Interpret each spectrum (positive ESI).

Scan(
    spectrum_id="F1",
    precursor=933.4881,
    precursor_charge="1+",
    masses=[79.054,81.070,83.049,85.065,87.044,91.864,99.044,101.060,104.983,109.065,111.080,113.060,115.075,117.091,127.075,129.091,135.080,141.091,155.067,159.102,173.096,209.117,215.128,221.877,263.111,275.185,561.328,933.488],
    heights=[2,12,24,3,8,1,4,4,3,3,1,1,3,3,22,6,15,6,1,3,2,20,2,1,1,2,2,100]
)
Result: By mass alone: 159.102 C8H15O3+, 141.091 C8H13O2+, 135.080 C9H11O+, 129.091 C7H13O2+, 127.075 C7H11O2+, 117.091 C6H13O2+, 115.075 C6H11O2+, 111.080 C7H11O+, 109.065 C7H9O+, 101.060 C5H9O2+, 99.044 C5H7O2+, 87.044 C4H7O2+, 85.065 C5H9O+, 83.049 C5H7O+, 81.070 C6H9+, 79.054 C6H7+. Observed at 537 s.

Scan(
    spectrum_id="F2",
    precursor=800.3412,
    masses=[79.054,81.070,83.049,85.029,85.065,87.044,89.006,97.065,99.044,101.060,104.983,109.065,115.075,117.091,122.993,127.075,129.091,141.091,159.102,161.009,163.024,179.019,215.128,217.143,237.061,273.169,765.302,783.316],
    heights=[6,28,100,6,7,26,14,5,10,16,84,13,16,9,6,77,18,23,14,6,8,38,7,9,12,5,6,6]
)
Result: By mass alone: 159.102 C8H15O3+, 141.091 C8H13O2+, 129.091 C7H13O2+, 127.075 C7H11O2+, 117.091 C6H13O2+, 115.075 C6H11O2+, 109.065 C7H9O+, 101.060 C5H9O2+, 99.044 C5H7O2+, 97.065 C6H9O+, 87.044 C4H7O2+, 85.065 C5H9O+, 85.029 C4H5O2+, 83.049 C5H7O+, 81.070 C6H9+, 79.054 C6H7+. Observed at 539 s.

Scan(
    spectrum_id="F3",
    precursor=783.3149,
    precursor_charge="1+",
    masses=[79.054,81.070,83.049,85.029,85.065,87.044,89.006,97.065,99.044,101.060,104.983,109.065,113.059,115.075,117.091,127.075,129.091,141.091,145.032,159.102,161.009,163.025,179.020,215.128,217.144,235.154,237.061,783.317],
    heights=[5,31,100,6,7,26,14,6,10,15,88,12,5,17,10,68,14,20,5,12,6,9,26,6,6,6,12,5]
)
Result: By mass alone: 159.102 C8H15O3+, 141.091 C8H13O2+, 129.091 C7H13O2+, 127.075 C7H11O2+, 117.091 C6H13O2+, 115.075 C6H11O2+, 109.065 C7H9O+, 101.060 C5H9O2+, 99.044 C5H7O2+, 97.065 C6H9O+, 87.044 C4H7O2+, 85.065 C5H9O+, 85.029 C4H5O2+, 83.049 C5H7O+, 81.070 C6H9+. Observed at 547 s.

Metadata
Source given for the study: environmental samples
Instrument: Q Exactive
Preparation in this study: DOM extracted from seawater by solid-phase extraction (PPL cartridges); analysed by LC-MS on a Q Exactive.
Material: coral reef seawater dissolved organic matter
Extract: solid-phase extraction (PPL)
Method: Q Exactive LC-MS
Setting: coral reef
Data set: DOM - Curacao Coral Reef
Tags: DOM, Coral Reef, Curacao, non-targted Metabolomics
